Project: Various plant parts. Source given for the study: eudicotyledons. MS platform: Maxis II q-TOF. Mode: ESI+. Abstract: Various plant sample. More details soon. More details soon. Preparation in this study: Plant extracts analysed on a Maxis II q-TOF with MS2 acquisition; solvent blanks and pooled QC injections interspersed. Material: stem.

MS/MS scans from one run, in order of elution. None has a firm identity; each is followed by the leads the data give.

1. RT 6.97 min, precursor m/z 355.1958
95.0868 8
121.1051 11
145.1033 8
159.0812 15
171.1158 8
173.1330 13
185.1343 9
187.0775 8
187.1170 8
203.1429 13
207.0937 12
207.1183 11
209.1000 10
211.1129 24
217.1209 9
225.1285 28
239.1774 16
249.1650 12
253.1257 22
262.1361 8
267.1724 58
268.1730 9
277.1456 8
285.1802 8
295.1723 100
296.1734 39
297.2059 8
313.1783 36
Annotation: Small ions: 95.0868 C7H11+.

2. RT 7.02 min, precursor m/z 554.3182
147.0810 6 C10H11O+
267.1741 7 C19H23O+
277.1563 4
285.1865 3
295.1683 17
296.1704 3
313.1795 100 C20H25O3+
314.1823 22
355.1917 4
537.2847 3
Annotation: C32H44NO7+; most likely C32H40O7 as [M+NH4]+. No structure assigned.

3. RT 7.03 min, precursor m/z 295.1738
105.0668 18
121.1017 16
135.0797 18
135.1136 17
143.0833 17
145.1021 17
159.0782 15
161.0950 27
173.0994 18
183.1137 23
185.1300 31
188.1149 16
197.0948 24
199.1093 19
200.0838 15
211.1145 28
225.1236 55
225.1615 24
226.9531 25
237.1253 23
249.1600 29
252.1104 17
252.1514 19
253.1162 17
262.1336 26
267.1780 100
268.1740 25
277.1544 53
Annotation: Precursor loses CO to 267.1780. Small ions: 121.1017 C9H13+.

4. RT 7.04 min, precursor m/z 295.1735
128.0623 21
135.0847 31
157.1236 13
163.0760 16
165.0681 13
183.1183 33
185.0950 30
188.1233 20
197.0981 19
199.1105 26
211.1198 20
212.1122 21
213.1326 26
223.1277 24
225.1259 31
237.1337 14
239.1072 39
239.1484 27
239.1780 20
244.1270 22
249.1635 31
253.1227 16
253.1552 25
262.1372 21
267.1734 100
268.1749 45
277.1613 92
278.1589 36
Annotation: Precursor loses H2O to 277.1613. Small ions: 157.1236 C9H17O2+.

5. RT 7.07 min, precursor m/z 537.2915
119.0851 4
147.0805 17 C10H11O+
207.1168 4
225.1283 4 C16H17O+
249.1634 4
251.1424 5 C18H19O+
267.1743 8 C19H23O+
277.1581 5 C20H21O+
295.1691 19
296.1730 6
313.1797 100 C20H25O3+
314.1828 22
355.1884 5 C22H27O4+
Annotation: C32H41O7+; most likely C32H40O7 as [M+H]+. No structure assigned.

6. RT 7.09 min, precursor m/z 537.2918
119.0845 4
147.0806 18 C10H11O+
225.1270 4
249.1640 4
251.1430 5 C18H19O+
253.1220 3
267.1740 8 C19H23O+
277.1586 6 C20H21O+
285.1843 4
295.1692 22
296.1721 4
313.1798 100 C20H25O3+
314.1827 24
315.1862 3
355.1900 6 C22H27O4+
Annotation: C32H41O7+; most likely C32H40O7 as [M+H]+. No structure assigned.

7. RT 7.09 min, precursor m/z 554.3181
147.0810 11 C10H11O+
267.1734 7 C19H23O+
277.1585 3
285.1847 3
295.1686 16
313.1798 100 C20H25O3+
314.1829 24
355.1890 5 C22H27O4+
537.2819 3
Annotation: C32H44NO7+; most likely C32H40O7 as [M+NH4]+. No structure assigned.

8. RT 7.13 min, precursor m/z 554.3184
147.0806 10 C10H11O+
267.1742 6 C19H23O+
277.1579 3
295.1696 15
313.1797 100 C20H25O3+
314.1829 25
355.1886 4 C22H27O4+
537.2811 3
Annotation: C32H44NO7+; most likely C32H40O7 as [M+NH4]+. No structure assigned.

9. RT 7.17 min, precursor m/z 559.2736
201.0519 4
267.1714 3
295.1688 13
296.1722 4
307.1649 4 C19H24NaO2+
313.1789 9
314.1808 9
315.1831 4
335.1618 51
336.1646 10
353.1707 3
395.1814 100
396.1866 24
397.1849 3
499.2440 16 C30H36NaO5+ loss of C2H4O2
500.2450 7
Annotation: Ion formula probably C32H40NaO7+. This ion alone may not settle the call.

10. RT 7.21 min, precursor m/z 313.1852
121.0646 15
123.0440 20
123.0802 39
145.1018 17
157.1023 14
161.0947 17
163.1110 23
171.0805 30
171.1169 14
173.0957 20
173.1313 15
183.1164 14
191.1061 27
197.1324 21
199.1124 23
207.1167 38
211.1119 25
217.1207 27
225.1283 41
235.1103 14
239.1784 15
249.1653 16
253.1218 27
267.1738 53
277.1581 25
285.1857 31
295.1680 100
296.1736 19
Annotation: Unassigned.

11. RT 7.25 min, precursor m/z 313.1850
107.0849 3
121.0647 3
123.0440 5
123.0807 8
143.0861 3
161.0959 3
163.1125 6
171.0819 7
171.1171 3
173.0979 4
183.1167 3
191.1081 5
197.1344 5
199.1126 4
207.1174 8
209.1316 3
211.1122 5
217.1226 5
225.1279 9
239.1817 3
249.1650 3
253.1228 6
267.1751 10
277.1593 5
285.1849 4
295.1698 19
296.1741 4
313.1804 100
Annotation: Precursor loses C2H2O3 to 239.1817. Formula candidates: C17H29O3S+ (score 0.28, explains 96%).

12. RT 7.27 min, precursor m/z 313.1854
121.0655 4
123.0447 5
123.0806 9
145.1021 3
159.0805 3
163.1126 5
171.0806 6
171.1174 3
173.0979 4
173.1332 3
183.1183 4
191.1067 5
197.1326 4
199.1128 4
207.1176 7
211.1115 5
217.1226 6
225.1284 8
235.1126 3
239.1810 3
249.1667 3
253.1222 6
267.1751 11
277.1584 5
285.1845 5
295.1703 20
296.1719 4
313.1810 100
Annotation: Precursor loses CH2O2 + H2O to 249.1667. Formula candidates: C17H29O3S+ (score 0.20, explains 91%).

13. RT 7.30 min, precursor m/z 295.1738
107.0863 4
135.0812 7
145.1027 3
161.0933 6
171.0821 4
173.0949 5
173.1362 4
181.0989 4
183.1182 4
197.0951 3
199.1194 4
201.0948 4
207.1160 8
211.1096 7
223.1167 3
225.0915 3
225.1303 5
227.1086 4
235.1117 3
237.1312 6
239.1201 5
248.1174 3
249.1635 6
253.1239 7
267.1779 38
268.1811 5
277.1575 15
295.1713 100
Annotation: Ion formula probably C13H27O7+. Possibly formed in the source.

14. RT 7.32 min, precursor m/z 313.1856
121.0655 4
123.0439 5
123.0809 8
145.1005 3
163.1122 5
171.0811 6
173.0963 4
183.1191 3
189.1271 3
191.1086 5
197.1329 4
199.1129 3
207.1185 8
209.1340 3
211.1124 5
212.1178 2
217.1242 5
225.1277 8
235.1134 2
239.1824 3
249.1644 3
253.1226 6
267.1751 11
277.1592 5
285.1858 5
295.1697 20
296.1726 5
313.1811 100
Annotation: Precursor loses C2H2O3 to 239.1824. Formula candidates: C17H29O3S+ (score 0.18, explains 92%).

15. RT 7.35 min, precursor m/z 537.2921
147.0814 17 C10H11O+
225.1274 4
251.1425 5 C18H19O+
253.1238 3
267.1758 8 C19H23O+
277.1582 5 C20H21O+
295.1696 22
296.1729 6
313.1803 100 C20H25O3+
314.1834 24
355.1911 6 C22H27O4+
Annotation: C32H41O7+; most likely C32H40O7 as [M+H]+. No structure assigned.

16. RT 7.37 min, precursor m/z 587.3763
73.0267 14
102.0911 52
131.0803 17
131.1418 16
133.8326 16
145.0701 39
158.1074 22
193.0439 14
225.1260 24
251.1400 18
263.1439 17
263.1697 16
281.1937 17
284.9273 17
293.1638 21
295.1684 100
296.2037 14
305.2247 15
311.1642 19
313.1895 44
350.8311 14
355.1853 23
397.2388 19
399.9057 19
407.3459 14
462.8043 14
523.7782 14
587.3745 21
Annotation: Small ions: 131.1418 C8H19O+, 73.0267 C3H5O2+.

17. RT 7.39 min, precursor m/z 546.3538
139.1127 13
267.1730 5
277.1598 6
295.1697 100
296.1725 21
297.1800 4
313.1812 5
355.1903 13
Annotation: Formula candidates: C28H53NO7P+ (score 0.28, explains 100%).

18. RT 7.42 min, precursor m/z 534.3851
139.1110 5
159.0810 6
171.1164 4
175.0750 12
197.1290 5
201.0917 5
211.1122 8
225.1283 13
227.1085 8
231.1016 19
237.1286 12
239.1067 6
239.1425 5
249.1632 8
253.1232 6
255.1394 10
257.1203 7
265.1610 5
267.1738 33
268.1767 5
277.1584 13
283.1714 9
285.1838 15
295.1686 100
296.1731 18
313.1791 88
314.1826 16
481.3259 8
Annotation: Formula candidates: C28H57NO6P+ (score 0.08, explains 100%).

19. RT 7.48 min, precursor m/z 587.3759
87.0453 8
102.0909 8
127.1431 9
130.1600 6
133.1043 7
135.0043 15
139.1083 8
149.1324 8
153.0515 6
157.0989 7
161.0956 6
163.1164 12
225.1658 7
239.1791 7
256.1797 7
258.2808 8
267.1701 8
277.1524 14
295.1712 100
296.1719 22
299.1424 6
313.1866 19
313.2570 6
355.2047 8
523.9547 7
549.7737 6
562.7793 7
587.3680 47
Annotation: Small ions: 130.1600 C8H20N+, 87.0453 C4H7O2+.
